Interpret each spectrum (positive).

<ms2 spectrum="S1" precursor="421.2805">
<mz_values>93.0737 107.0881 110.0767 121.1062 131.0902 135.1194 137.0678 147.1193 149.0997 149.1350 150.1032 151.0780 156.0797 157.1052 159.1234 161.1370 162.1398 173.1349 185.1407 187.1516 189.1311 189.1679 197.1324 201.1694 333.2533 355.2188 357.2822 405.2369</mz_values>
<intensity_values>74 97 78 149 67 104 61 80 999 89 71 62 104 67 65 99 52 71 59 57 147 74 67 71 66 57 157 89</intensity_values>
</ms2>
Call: No formula scored well. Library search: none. Eluted at 371 s.

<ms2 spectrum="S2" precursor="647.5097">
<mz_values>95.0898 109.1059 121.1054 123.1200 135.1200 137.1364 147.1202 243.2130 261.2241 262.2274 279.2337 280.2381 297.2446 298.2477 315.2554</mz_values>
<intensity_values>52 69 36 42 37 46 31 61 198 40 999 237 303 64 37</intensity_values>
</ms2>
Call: Ion formula probably C36H71O9+. Eluted at 375 s.
Peak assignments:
- 297.2446 C18H33O3+
- 279.2337 C18H31O2+
- 261.2241 C18H29O+
- 243.2130 C18H27+

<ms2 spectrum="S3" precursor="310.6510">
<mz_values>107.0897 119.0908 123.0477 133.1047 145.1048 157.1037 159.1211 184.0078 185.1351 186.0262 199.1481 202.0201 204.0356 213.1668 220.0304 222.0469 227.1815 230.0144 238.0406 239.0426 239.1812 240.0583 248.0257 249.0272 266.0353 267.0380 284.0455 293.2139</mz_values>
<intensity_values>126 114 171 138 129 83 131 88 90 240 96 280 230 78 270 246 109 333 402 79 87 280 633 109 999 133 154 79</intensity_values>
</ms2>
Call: No formula scored well. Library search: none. Eluted at 375 s.

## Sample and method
Organism or sample type: Mus musculus
Mass spectrometer: impact
Run details: method: LC-MS C18 positive ESI, maXis Impact; health: healthy; infection phase: post; extract: 50% methanol; treatment: uninfected control; material: feces; latitude and longitude as deposited: 32.84 N, 117.26 W; time: day 35 post-infection
